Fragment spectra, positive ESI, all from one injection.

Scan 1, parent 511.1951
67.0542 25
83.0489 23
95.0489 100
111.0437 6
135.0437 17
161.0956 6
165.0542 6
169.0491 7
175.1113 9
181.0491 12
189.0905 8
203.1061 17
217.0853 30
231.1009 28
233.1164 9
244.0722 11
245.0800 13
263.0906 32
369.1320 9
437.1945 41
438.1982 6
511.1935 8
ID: Likely formula C28H30O9 ([M+H]+, ion C28H31O9+). (p = 0.85). Eluted at 4.8 min.
Peaks: 67.0542 C5H7+; 83.0489 C5H7O+; 95.0489 C6H7O+; 111.0437 C6H7O2+; 135.0437 C8H7O2+; 161.0956 C11H13O+; 165.0542 C9H9O3+; 169.0491 C8H9O4+; 175.1113 C12H15O+; 181.0491 C9H9O4+; 189.0905 C12H13O2+; 203.1061 C13H15O2+; 217.0853 C13H13O3+; 231.1009 C14H15O3+; 233.1164 C14H17O3+; 244.0722 C14H12O4+•; 245.0800 C14H13O4+; 263.0906 C14H15O5+; 369.1320 C21H21O6+ (C7H10O3 lost); 437.1945 C26H29O6+ (C2H2O3 lost); 511.1935 C28H31O9+ (precursor)

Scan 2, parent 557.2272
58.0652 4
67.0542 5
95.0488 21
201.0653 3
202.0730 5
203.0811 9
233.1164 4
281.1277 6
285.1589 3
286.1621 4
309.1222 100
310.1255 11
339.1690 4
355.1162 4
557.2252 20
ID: Fragments with one fitting formula: 95.0488 C6H7O+, 67.0542 C5H7+. Formula: undetermined. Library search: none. Eluted at 4.6 min.

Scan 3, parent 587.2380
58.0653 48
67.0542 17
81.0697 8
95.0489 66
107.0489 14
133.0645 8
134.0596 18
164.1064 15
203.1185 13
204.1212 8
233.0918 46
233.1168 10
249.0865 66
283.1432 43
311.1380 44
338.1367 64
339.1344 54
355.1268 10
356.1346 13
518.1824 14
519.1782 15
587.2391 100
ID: Fragments with one fitting formula: 164.1064 C10H14NO+, 107.0489 C7H7O+, 95.0489 C6H7O+, 81.0697 C6H9+, 67.0542 C5H7+, 58.0653 C3H8N+. Formula candidates: C33H35N2O8+, score 0.10. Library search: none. Eluted at 4.6 min.

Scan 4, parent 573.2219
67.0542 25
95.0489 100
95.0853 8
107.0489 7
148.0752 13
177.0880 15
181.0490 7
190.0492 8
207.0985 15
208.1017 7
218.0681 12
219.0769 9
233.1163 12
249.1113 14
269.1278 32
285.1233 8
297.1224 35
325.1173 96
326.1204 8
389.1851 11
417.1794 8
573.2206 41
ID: Fragments with one fitting formula: 107.0489 C7H7O+, 95.0853 C7H11+, 95.0489 C6H7O+, 67.0542 C5H7+. Formula candidates: C27H38N2NaO8S+, score 0.10. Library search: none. Eluted at 4.4 min.

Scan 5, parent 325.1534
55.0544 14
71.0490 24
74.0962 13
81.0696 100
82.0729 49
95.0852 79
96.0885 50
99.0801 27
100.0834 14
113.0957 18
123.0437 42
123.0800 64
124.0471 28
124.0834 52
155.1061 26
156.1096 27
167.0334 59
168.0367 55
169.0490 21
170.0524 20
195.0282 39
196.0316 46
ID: Fragments with one fitting formula: 155.1061 C9H15O2+, 123.0800 C8H11O+, 123.0437 C7H7O2+, 113.0957 C7H13O+, 99.0801 C6H11O+, 95.0852 C7H11+, 81.0696 C6H9+, 74.0962 C4H12N+, 71.0490 C4H7O+, 55.0544 C4H7+. Formula candidates: C19H21N2O3+, score 0.14. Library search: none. Eluted at 4.2 min.

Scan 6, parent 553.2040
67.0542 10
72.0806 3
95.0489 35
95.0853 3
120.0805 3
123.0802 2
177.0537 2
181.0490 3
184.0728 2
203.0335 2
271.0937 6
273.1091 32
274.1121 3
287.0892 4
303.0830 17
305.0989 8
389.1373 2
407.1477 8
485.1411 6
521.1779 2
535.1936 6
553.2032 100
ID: Precursor loses H2O to 535.1936, C5H8 to 485.1411, C6H10O4 to 407.1477. Fragments with one fitting formula: 123.0802 C8H11O+, 120.0805 C8H10N+, 95.0853 C7H11+, 95.0489 C6H7O+, 72.0806 C4H10N+, 67.0542 C5H7+. Formula candidates: C29H30N4NaO6+, score 0.16. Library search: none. Eluted at 4.6 min.

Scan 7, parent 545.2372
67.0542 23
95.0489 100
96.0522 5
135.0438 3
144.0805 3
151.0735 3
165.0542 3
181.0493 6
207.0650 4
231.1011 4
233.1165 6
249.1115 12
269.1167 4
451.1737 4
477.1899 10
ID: Ion formula probably C29H37O10+. (p = 0.83). Eluted at 4.7 min.
Peaks: 67.0542 C5H7+; 95.0489 C6H7O+; 181.0493 C9H9O4+; 207.0650 C11H11O4+; 233.1165 C14H17O3+; 249.1115 C14H17O4+; 477.1899 C28H29O7+ (CH8O3 lost)

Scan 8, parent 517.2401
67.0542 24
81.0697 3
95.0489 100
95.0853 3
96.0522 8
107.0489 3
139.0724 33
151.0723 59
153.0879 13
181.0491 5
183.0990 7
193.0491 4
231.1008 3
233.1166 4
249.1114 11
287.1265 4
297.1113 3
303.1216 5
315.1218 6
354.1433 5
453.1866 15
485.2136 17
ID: Precursor loses CH4O to 485.2136. Fragments with one fitting formula: 95.0489 C6H7O+, 67.0542 C5H7+. Formula candidates: C26H38NaO9+, score 0.13. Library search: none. Eluted at 4.6 min.

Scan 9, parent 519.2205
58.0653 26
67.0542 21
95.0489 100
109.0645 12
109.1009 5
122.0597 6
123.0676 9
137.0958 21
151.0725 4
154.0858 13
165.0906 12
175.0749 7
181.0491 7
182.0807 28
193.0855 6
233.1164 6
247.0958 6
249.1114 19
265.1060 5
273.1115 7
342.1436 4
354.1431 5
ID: Fragments with one fitting formula: 154.0858 C8H12NO2+, 137.0958 C9H13O+, 122.0597 C7H8NO+, 109.0645 C7H9O+, 95.0489 C6H7O+, 67.0542 C5H7+, 58.0653 C3H8N+. Formula: undetermined. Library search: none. Eluted at 4.5 min.

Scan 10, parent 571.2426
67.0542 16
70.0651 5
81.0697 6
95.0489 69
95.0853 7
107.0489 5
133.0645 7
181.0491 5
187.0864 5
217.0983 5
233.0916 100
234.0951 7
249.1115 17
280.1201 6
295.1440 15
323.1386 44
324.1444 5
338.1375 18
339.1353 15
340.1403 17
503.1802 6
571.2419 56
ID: Fragments with one fitting formula: 107.0489 C7H7O+, 95.0853 C7H11+, 95.0489 C6H7O+, 81.0697 C6H9+, 67.0542 C5H7+. Formula: undetermined. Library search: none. Eluted at 4.7 min.

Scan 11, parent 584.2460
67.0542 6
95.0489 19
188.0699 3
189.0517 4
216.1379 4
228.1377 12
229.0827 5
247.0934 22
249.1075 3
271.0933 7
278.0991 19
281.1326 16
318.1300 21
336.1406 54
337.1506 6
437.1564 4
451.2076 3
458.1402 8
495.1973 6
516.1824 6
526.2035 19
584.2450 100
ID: Precursor loses C5H8 to 516.1824. Fragments with one fitting formula: 95.0489 C6H7O+, 67.0542 C5H7+. Formula: undetermined. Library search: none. Eluted at 4.5 min.

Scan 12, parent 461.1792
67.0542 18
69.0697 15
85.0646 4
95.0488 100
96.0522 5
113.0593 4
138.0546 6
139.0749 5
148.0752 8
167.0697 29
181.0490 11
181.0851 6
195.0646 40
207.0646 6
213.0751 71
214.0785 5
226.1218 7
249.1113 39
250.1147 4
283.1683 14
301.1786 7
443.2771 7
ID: Likely formula C24H28O9 ([M+H]+, ion C24H29O9+). (p = 0.85). Eluted at 4.6 min.
Peaks: 67.0542 C5H7+; 69.0697 C5H9+; 85.0646 C5H9O+; 95.0488 C6H7O+; 113.0593 C6H9O2+; 139.0749 C8H11O2+; 167.0697 C9H11O3+; 181.0490 C9H9O4+; 181.0851 C10H13O3+; 195.0646 C10H11O4+; 207.0646 C11H11O4+; 213.0751 C10H13O5+; 249.1113 C14H17O4+; 283.1683 C19H23O2+ (C5H6O7 lost); 301.1786 C19H25O3+ (C5H4O6 lost)

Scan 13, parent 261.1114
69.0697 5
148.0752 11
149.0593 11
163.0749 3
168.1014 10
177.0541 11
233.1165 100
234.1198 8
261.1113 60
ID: Likely formula C15H16O4 ([M+H]+, ion C15H17O4+). (p = 0.80). Eluted at 4.6 min.
Peaks: 69.0697 C5H9+ (C10H8O4 lost); 149.0593 C9H9O2+ (C6H8O2 lost); 177.0541 C10H9O3+ (C5H8O lost); 233.1165 C14H17O3+ (CO lost); 261.1113 C15H17O4+ (precursor)

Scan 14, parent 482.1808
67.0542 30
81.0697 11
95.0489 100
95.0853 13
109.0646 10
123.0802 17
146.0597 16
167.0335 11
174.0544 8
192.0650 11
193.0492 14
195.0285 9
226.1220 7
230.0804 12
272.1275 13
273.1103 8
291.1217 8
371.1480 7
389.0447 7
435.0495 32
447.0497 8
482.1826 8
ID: Fragments with one fitting formula: 123.0802 C8H11O+, 109.0646 C7H9O+, 95.0853 C7H11+, 95.0489 C6H7O+, 81.0697 C6H9+, 67.0542 C5H7+. Formula: undetermined. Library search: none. Eluted at 4.7 min.

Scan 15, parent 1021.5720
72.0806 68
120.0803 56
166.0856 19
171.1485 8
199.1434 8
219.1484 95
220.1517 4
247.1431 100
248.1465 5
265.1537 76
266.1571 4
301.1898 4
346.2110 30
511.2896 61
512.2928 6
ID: Likely formula C28H38N4O5 ([2M+H]+, ion C56H77N8O10+). Likely class: Polypeptides. This ion alone may not settle the call. (p = 0.90). Eluted at 4.6 min.
Peaks: 72.0806 C4H10N+; 120.0803 C8H10N+; 166.0856 C9H12NO2+; 171.1485 C9H19N2O+; 199.1434 C10H19N2O2+; 219.1484 C13H19N2O+; 247.1431 C14H19N2O2+; 265.1537 C14H21N2O3+; 301.1898 C18H25N2O2+; 346.2110 C19H28N3O3+

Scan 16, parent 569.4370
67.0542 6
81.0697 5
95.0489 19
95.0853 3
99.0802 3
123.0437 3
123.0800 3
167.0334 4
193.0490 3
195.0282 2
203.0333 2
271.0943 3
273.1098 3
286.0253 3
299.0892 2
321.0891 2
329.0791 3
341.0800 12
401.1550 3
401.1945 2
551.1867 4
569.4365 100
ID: Fragments with one fitting formula: 123.0800 C8H11O+, 123.0437 C7H7O2+, 99.0802 C6H11O+, 95.0853 C7H11+, 95.0489 C6H7O+, 81.0697 C6H9+, 67.0542 C5H7+. Formula: undetermined. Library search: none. Eluted at 4.6 min.

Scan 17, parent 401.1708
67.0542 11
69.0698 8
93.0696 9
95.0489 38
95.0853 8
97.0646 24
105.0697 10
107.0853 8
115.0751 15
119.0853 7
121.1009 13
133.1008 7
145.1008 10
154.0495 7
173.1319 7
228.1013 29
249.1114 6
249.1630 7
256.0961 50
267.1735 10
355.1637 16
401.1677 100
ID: Fragments with one fitting formula: 173.1319 C13H17+, 154.0495 C7H8NO3+, 145.1008 C11H13+, 133.1008 C10H13+, 121.1009 C9H13+, 119.0853 C9H11+, 115.0751 C6H11O2+, 107.0853 C8H11+, 105.0697 C8H9+, 97.0646 C6H9O+, 95.0853 C7H11+, 95.0489 C6H7O+, 93.0696 C7H9+, 69.0698 C5H9+, 67.0542 C5H7+. Formula candidates: C21H25N2O6+, score 0.31. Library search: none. Eluted at 4.3 min.

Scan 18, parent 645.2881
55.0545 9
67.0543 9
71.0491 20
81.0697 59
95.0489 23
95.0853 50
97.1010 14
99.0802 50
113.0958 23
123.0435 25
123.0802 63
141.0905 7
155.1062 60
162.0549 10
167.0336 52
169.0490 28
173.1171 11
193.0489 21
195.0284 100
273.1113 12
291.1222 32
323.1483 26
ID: Ion formula probably C34H45O12+. (p = 0.60). Eluted at 4.1 min.
Peaks: 55.0545 C4H7+; 67.0543 C5H7+; 71.0491 C4H7O+; 81.0697 C6H9+; 95.0489 C6H7O+; 95.0853 C7H11+; 97.1010 C7H13+; 99.0802 C6H11O+; 113.0958 C7H13O+; 123.0435 C7H7O2+; 123.0802 C8H11O+; 141.0905 C8H13O2+; 155.1062 C9H15O2+; 167.0336 C8H7O4+; 169.0490 C8H9O4+; 173.1171 C9H17O3+; 193.0489 C10H9O4+; 195.0284 C9H7O5+; 273.1113 C16H17O4+; 291.1222 C16H19O5+; 323.1483 C17H23O6+

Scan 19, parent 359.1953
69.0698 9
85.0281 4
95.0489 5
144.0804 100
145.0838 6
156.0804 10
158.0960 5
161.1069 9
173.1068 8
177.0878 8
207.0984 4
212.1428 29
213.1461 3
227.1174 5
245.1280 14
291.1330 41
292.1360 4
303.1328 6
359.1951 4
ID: [M+H]+ of C20H26N2O4; best candidate, uncertain: Solitumidine B, C=CC(C)(C)c1[nH]c2ccccc2c1CCNC(=O)CCC(O)C(=O)O. (p = 0.67). Eluted at 4.5 min.
Peaks: 69.0698 C5H9+; 95.0489 C6H7O+; 144.0804 C10H10N+; 156.0804 C11H10N+; 158.0960 C11H12N+; 161.1069 C10H13N2+ (C10H14O4 lost); 173.1068 C11H13N2+ (C9H14O4 lost); 212.1428 C15H18N+ (C5H9NO4 lost); 227.1174 C14H15N2O+ (C6H12O3 lost); 245.1280 C14H17N2O2+ (C6H10O2 lost); 291.1330 C15H19N2O4+ (C5H8 lost); 303.1328 C16H19N2O4+ (C4H8 lost); 359.1951 C20H27N2O4+ (precursor)
Chance of each structure for C20H26N2O4 [M+H]+: Solitumidine B, C=CC(C)(C)c1[nH]c2ccccc2c1CCNC(=O)CCC(O)C(=O)O 67%; none of these 33%

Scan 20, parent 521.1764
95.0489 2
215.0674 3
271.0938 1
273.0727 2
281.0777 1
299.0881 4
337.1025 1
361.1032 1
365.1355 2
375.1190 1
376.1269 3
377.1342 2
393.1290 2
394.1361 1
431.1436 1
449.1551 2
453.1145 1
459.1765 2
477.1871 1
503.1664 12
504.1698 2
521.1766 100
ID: Ion formula probably C27H30NaO9+. (p = 0.84). Eluted at 4.4 min.
Peaks: 95.0489 C6H7O+; 215.0674 C11H12NaO3+; 271.0938 C14H16NaO4+; 273.0727 C13H14NaO5+; 281.0777 C15H14NaO4+; 299.0881 C15H16NaO5+; 337.1025 C18H18NaO5+ (C9H12O4 lost); 361.1032 C20H18NaO5+ (C7H12O4 lost); 365.1355 C20H22NaO5+ (C7H8O4 lost); 375.1190 C21H20NaO5+ (C6H10O4 lost); 376.1269 C21H21NaO5+•; 377.1342 C21H22NaO5+ (C6H8O4 lost); 393.1290 C21H22NaO6+ (C6H8O3 lost); 394.1361 C21H23NaO6+•; 449.1551 C24H26NaO7+ (C3H4O2 lost); 453.1145 C22H22NaO9+ (C5H8 lost); 459.1765 C26H28NaO6+ (CH2O3 lost); 477.1871 C26H30NaO7+ (CO2 lost); 503.1664 C27H28NaO8+ (H2O lost); 521.1766 C27H30NaO9+ (precursor)

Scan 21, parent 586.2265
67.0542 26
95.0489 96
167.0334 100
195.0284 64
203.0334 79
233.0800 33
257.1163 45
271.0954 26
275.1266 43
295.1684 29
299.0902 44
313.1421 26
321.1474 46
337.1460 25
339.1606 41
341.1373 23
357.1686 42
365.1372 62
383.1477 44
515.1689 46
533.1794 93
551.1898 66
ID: Ion formula probably C30H36NO11+. (p = 0.60). Eluted at 4.3 min.
Peaks: 67.0542 C5H7+; 95.0489 C6H7O+; 167.0334 C8H7O4+; 195.0284 C9H7O5+; 203.0334 C11H7O4+; 233.0800 C13H13O4+; 257.1163 C16H17O3+; 271.0954 C16H15O4+; 275.1266 C16H19O4+; 295.1684 C20H23O2+; 299.0902 C17H15O5+; 313.1421 C19H21O4+; 321.1474 C21H21O3+; 339.1606 C24H21NO+•; 341.1373 C20H21O5+; 357.1686 C21H25O5+; 365.1372 C22H21O5+; 383.1477 C22H23O6+; 515.1689 C30H27O8+ (H9NO3 lost); 533.1794 C30H29O9+ (2 H2O + NH3 lost); 551.1898 C30H31O10+ (H2O + NH3 lost)

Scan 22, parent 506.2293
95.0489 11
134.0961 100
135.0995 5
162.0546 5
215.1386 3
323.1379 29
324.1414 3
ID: Fragments with one fitting formula: 134.0961 C9H12N+, 95.0489 C6H7O+. Formula: undetermined. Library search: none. Eluted at 4.2 min.

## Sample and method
Species named by the depositors: Alternaria
Acquired on: Q Exactive
This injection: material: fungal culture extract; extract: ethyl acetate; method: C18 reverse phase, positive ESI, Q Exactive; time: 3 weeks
Dataset: Chemical and Genetic Fungal Diversity
MassIVE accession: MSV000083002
